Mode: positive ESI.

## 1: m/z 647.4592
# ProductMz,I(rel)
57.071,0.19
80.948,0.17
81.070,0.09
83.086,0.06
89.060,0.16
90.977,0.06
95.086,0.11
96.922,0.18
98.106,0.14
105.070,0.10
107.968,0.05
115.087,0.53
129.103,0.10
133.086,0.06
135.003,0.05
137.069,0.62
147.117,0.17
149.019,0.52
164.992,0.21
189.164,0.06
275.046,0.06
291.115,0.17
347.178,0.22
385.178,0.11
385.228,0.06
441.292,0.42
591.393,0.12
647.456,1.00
Small ions: 147.117 C11H15+, 129.103 C6H13N2O+, 115.087 C5H11N2O+, 105.070 C8H9+, 95.086 C7H11+, 89.060 C4H9O2+, 83.086 C6H11+, 81.070 C6H9+, 57.071 C4H9+. Often a marker: 89.060 (polyethylene glycol unit); isomers are possible. No confident formula. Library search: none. Retention time: 16.3 min.

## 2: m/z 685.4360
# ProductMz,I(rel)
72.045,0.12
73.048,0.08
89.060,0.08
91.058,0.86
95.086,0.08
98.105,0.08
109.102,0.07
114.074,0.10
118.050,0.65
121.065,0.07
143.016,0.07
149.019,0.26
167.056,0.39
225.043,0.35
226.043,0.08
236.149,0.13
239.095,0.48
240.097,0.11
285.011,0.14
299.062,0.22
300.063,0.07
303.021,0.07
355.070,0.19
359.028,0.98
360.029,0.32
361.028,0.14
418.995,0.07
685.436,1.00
Reads as siloxane background ion. Retention time: 16.3 min.

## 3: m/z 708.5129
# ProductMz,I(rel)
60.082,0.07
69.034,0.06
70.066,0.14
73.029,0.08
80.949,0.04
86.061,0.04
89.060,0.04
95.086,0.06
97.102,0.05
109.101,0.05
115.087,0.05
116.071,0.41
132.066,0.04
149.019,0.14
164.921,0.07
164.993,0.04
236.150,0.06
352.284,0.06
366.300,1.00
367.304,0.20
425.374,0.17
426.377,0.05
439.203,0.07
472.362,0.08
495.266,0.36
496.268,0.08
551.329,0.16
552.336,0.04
Small ions: 116.071 C5H10NO2+, 115.087 C5H11N2O+, 97.102 C7H13+, 95.086 C7H11+, 73.029 C3H5O2+, 70.066 C4H8N+, 69.034 C4H5O+, 60.082 C3H10N+. No confident formula. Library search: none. Retention time: 16.3 min.

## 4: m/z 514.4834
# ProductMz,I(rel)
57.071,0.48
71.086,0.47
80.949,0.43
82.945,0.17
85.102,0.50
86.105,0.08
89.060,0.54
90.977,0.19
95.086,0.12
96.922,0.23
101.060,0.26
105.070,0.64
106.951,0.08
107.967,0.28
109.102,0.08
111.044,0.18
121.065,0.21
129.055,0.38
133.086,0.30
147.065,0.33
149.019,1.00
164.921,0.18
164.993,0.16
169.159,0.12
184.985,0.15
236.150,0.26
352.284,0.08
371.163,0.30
Small ions: 111.044 C6H7O2+, 109.102 C8H13+, 105.070 C8H9+, 101.060 C5H9O2+, 95.086 C7H11+, 89.060 C4H9O2+, 85.102 C6H13+, 71.086 C5H11+, 57.071 C4H9+. Often a marker: 89.060 (polyethylene glycol unit); isomers are possible. No confident formula. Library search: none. Retention time: 16.5 min.

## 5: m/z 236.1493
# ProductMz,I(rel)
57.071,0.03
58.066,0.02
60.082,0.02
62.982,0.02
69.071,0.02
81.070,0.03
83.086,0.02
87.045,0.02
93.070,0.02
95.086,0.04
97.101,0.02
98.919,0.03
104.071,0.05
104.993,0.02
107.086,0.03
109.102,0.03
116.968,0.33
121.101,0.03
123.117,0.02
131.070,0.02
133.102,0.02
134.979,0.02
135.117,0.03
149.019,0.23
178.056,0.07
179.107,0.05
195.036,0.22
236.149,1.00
Best ion formula, uncertain: C10H22NO5+. This spectrum alone may not be enough to confirm it. Retention time: 17.3 min.

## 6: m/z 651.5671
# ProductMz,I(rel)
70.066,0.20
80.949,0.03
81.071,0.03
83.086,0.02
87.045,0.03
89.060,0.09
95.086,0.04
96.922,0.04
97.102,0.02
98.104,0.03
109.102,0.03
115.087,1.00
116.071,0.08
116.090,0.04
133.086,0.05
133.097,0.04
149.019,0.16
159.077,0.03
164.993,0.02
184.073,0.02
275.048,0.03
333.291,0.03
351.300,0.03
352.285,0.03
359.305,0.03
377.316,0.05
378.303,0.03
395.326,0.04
Formula candidates: C39H75N2O5+, score 0.58. If C39H75N2O5+: main product ions: 377.316 C23H41N2O2+, 133.097 C5H13N2O2+, 116.071 C5H10NO2+, 115.087 C5H11N2O+, 95.086 C7H11+, 70.066 C4H8N+. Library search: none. Retention time: 18.1 min.

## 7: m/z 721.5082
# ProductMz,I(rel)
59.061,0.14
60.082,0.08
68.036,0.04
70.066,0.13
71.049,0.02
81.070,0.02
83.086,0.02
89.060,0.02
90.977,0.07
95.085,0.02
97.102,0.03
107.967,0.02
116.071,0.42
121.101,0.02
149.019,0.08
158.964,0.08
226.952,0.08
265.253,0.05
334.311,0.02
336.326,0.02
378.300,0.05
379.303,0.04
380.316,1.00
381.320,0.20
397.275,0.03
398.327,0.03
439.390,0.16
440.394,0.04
Small ions: 116.071 C5H10NO2+, 70.066 C4H8N+, 60.082 C3H10N+, 59.061 C2H7N2+. No confident formula. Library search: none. Retention time: 19.1 min.

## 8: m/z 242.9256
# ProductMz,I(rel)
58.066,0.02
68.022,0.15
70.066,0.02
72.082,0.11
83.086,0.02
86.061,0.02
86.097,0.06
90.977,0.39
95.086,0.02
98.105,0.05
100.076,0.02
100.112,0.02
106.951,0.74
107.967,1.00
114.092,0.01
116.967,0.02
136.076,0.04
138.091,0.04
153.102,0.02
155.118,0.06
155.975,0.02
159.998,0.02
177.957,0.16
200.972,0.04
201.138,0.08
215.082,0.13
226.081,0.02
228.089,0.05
No confident formula. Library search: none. Retention time: 19.5 min.

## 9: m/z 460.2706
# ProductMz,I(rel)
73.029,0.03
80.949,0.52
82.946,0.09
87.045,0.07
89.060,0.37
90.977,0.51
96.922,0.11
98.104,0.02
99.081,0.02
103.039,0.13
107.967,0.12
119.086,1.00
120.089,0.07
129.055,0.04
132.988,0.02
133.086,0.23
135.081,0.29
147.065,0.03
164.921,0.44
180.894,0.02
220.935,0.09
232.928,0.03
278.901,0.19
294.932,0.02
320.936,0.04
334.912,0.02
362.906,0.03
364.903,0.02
Best ion formula, uncertain: C27H34N5O2+. Some main peaks are unassigned, so the spectrum may be mixed. Retention time: 19.9 min.

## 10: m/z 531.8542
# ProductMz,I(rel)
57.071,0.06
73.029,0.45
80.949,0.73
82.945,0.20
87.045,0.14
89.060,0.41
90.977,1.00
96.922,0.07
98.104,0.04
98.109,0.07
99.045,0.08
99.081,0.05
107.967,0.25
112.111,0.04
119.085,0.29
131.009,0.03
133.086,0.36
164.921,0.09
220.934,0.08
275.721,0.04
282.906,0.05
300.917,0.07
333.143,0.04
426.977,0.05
Reads as inorganic or metal-containing ion. Retention time: 20.2 min.

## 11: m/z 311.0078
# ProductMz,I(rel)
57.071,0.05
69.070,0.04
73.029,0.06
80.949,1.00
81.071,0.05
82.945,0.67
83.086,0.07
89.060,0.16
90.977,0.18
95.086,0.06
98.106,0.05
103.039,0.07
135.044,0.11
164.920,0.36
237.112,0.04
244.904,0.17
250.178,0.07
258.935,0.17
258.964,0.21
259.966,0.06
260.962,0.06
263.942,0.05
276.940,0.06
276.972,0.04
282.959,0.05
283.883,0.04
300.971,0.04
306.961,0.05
Small ions: 103.039 C4H7O3+, 95.086 C7H11+, 89.060 C4H9O2+, 83.086 C6H11+, 73.029 C3H5O2+. Often a marker: 89.060 (polyethylene glycol unit); isomers are possible. No confident formula. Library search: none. Retention time: 20.5 min.

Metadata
Sample origin: Mus musculus
Acquired on: Q Exactive Plus
Strain: Neuro-2a
Treatment: acetamiprid
Material: cells
Title: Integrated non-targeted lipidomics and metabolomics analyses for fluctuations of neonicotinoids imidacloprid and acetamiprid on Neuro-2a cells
